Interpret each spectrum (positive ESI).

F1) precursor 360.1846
105.034 82 C7H5O+
106.042 16
149.059 9 C9H9O2+
163.074 100 C10H11O2+
164.079 17
165.072 5
220.957 5
233.068 6
239.983 5
246.977 5
256.877 4
291.980 5
313.191 6
340.830 7
Result: Likely Di(propylene glycol) dibenzoate, CC(COCC(C)OC(=O)c1ccccc1)OC(=O)c1ccccc1 or a close isomer (C20H22O5, [M+NH4]+). Class: Benzene and substituted derivatives. Elutes at 0.5 min.
Possible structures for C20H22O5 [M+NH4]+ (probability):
  Di(propylene glycol) dibenzoate, CC(COCC(C)OC(=O)c1ccccc1)OC(=O)c1ccccc1: 30%
  2-(2-benzoyloxypropoxy)propyl benzoate, CC(COC(=O)c1ccccc1)OCC(C)OC(=O)c1ccccc1: 14%
  2-(1-benzoyloxypropan-2-yloxy)propyl benzoate, CC(COC(=O)c1ccccc1)OC(C)COC(=O)c1ccccc1: 6%
  3-(3-benzoyloxypropoxy)propyl benzoate, O=C(OCCCOCCCOC(=O)c1ccccc1)c1ccccc1: 4%
  other: 46%

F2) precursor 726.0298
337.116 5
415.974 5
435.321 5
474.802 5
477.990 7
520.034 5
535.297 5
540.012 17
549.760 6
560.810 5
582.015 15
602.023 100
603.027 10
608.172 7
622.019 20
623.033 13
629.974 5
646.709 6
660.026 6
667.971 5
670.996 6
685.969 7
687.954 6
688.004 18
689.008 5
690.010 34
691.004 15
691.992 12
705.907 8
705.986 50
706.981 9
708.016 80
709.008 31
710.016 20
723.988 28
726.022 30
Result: Losses from the precursor: NH3 to 709.008, H2O to 708.016, 2 H2O to 690.010. Elutes at 0.8 min.

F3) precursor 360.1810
105.034 100 C7H5O+
106.035 12
149.059 15 C9H9O2+
163.076 68 C10H11O2+
164.075 10
204.089 6
227.043 6
247.924 5
330.812 5
331.212 8
342.960 5
347.840 6
Result: Best ion formula, uncertain: C20H26NO5+. Elutes at 1.1 min.
Possible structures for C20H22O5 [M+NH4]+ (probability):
  Di(propylene glycol) dibenzoate, CC(COCC(C)OC(=O)c1ccccc1)OC(=O)c1ccccc1: 29%
  2-(2-benzoyloxypropoxy)propyl benzoate, CC(COC(=O)c1ccccc1)OCC(C)OC(=O)c1ccccc1: 19%
  2-(1-benzoyloxypropan-2-yloxy)propyl benzoate, CC(COC(=O)c1ccccc1)OC(C)COC(=O)c1ccccc1: 6%
  3-(3-benzoyloxypropoxy)propyl benzoate, O=C(OCCCOCCCOC(=O)c1ccccc1)c1ccccc1: 4%
  other: 42%

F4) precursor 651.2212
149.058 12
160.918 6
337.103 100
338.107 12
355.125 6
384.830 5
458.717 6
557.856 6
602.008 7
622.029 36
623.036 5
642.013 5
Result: Likely Diethylene glycol dibenzoate, O=C(OCCOCCOC(=O)c1ccccc1)c1ccccc1 (C18H18O5, [2M+Na]+). This ion alone may not settle the call. Elutes at 2.4 min.

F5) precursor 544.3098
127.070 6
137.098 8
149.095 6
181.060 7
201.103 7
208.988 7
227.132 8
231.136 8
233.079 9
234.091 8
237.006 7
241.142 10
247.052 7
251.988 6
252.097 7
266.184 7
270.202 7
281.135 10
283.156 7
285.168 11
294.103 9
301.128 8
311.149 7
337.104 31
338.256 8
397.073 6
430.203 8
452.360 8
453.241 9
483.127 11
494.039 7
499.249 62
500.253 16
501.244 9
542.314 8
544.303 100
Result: Losses from the precursor: C2H7N to 499.249. By mass alone: 137.098 C9H13O+. Elutes at 8.2 min.

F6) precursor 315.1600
105.033 17 C7H5O+
105.070 3
107.048 7 C7H7O+
121.064 2
131.051 4
132.056 4
134.078 3
135.080 2
149.059 43 C9H9O2+
149.127 2
172.083 2
191.089 3
199.072 10
200.079 5
211.075 100 C14H11O2+
212.078 15
213.092 3
220.085 2
225.090 28 C15H13O2+
226.090 5
237.088 18
238.092 3
241.085 10 C15H13O3+
242.081 2
257.006 3
279.136 23 C19H19O2+
280.143 8
313.120 2
Result: Likely formula C19H22O4 ([M+H]+, ion C19H23O4+). Elutes at 8.5 min.
Possible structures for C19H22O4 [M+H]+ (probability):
  Oc1ccc2cc1Oc1ccc(cc1)CCC(O)CC(O)CC2: 11%
  other: 89%

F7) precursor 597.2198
127.040 7 C6H7O3+
159.082 9
167.071 52 C9H11O3+
173.060 13 C11H9O2+
181.050 100 C9H9O4+
182.054 11
187.076 6 C12H11O2+
191.105 11 C12H15O2+
201.054 8 C12H9O3+
205.086 5 C12H13O3+
219.104 19 C13H15O3+
221.080 8 C12H13O4+
231.064 6 C13H11O4+
233.082 71 C13H13O4+
234.083 12
245.083 7 C14H13O4+
251.091 21 C13H15O5+
263.090 9 C14H15O5+
265.140 10 C15H21O4+
271.105 7 C9H19O9+
281.138 10 C15H21O5+
283.153 22 C15H23O5+
311.120 5
323.083 5
323.147 7
337.107 15
339.117 5
346.111 5
355.114 12 C20H19O6+
367.114 9
371.149 11 C21H23O6+
381.133 6
387.146 32
399.143 16 C22H23O7+
417.154 31 C22H25O8+
418.158 8
Result: Tentatively COc1cc(C(=O)C2COC(c3cc(OC)c(OC4OC(CO)C(O)C(O)C4O)c(OC)c3)C2CO)cc(OC)c1O or a related isomer (C28H36O14, [M+H]+). Class: Lignan glycosides. Elutes at 8.6 min.

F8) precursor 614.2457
107.051 8 C7H7O+
167.070 45 C9H11O3+
181.048 100 C9H9O4+
182.049 10
187.083 13
189.050 11
219.099 10
221.080 11 C12H13O4+
233.051 11 C5H13O10+
233.083 37
251.094 16
253.141 10 C14H21O4+
271.114 58 C20H15O+
281.106 9
297.132 10 C15H21O6+
298.162 13
299.148 15 C15H23O6+
301.172 10
323.143 12 C24H19O+
325.116 9
337.109 22
339.120 13
349.127 13 C18H21O7+
353.194 15 C19H29O6+
365.139 49
365.199 13
368.172 10 C18H26NO7+
369.141 9 C14H25O11+
369.186 10 C26H25O2+
371.123 9
387.143 16 C21H23O7+
389.154 8
417.156 46
418.154 14
427.089 9 C18H19O12+
611.368 11
Result: Best ion formula, uncertain: C28H40NO14+. Elutes at 8.6 min.

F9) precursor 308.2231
109.099 2
121.099 3
122.062 3 C7H8NO+
123.009 2
123.068 3
128.982 2
136.075 4 C8H10NO+
137.041 2
138.101 2
145.094 4
147.117 2
149.061 2
155.106 3
173.127 2
179.131 12
183.087 2
185.008 2
192.151 2
194.118 2
204.943 2
211.074 3
212.093 2
215.025 3
218.865 4
221.075 2
231.062 3
249.063 3
255.063 2
257.085 3
262.138 2
262.220 12
263.224 4
276.876 3
290.212 68 C18H28NO2+
291.210 14
308.221 100 C18H30NO3+ precursor
Result: Likely formula C18H29NO3 ([M+H]+, ion C18H30NO3+). A better scan would help confirm this. Elutes at 8.8 min.

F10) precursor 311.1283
151.040 12 C8H7O3+
165.068 17 C13H9+
178.081 10
183.080 14 C13H11O+
190.077 10
191.084 11 C15H11+
193.051 9 C10H9O4+
195.081 23 C14H11O+
199.075 40 C13H11O2+
205.092 16
209.093 26
210.095 13
211.074 45 C14H11O2+
212.076 21
219.080 83 C16H11O+
220.084 13
223.073 12 C15H11O2+
225.085 20
231.083 10 C17H11O+
231.119 10 C18H15+
232.084 18
234.073 11
236.075 10
237.090 100 C16H13O2+
238.093 27
239.097 13
241.084 28 C15H13O3+
247.069 11
248.118 10
249.086 24
251.109 30 C17H15O2+
257.094 11 C19H13O+
275.102 20
293.116 16 C19H17O3+
309.131 35
309.164 66
Result: Best ion formula, uncertain: C19H19O4+. Elutes at 9.0 min.

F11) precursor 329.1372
105.033 36 C7H5O+
110.074 9
123.082 9 C8H11O+
149.057 100
149.094 12
151.077 8 C9H11O2+
153.073 8
179.073 9
181.063 31 C13H9O+
183.099 8
191.085 9 C15H11+
195.076 17
199.074 48 C13H11O2+
200.089 9
209.100 10
211.074 52 C14H11O2+
212.075 11
218.069 8
219.084 18
227.071 54 C14H11O3+
236.157 9
237.087 23
238.097 13
241.087 16 C15H13O3+
244.087 8
245.092 24
249.097 8
252.245 9
261.087 9
263.107 19 C18H15O2+
264.111 12
265.089 9 C17H13O3+
291.100 45
292.105 13
300.746 9
327.181 16
Result: Best ion formula, uncertain: C19H21O5+. This ion alone may not settle the call. Elutes at 9.1 min.

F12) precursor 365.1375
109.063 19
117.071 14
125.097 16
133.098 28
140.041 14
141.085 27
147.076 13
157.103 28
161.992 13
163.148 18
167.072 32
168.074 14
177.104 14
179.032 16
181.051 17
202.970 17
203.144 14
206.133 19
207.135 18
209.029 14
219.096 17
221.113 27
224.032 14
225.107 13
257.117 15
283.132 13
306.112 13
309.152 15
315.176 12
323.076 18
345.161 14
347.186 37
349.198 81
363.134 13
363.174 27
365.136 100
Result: Best ion formula, uncertain: C20H22NaO5+. This ion alone may not settle the call. Elutes at 9.3 min.

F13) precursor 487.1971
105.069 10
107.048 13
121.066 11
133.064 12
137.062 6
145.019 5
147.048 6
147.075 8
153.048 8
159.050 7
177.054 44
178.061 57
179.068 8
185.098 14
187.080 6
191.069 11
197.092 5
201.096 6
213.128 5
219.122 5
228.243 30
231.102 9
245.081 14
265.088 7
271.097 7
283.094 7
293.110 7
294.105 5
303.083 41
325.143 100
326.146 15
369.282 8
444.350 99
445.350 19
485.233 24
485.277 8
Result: Losses from the precursor: C6H10O5 to 325.143. By mass alone: 147.075 C5H11N2O3+. Elutes at 9.5 min.

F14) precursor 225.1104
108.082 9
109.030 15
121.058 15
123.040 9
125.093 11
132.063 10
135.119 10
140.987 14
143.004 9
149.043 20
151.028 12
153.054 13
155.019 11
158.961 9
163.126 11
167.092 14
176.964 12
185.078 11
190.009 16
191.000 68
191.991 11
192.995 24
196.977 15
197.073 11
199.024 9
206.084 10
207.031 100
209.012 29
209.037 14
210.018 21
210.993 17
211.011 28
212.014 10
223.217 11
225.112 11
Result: By mass alone: 108.082 C7H10N+. Elutes at 9.8 min.

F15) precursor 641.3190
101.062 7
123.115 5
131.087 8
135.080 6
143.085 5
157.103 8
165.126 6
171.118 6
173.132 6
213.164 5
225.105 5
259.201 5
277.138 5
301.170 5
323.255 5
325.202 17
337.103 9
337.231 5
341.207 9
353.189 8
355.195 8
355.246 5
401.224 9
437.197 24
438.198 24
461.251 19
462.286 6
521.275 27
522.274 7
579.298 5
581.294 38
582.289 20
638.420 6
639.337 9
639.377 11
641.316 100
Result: Losses from the precursor: C2H4O2 to 581.294, C6H12O6 to 461.251. Elutes at 10.5 min.

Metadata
Organism listed for the study: Colostethus panamansis
Mass spectrometer: maXis
Study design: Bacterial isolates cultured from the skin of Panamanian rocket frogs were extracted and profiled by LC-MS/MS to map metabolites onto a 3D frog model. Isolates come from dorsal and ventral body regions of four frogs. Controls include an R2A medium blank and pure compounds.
Sample metadata: extract: ethyl acetate; setting: ventral skin; medium: R2A broth
Project: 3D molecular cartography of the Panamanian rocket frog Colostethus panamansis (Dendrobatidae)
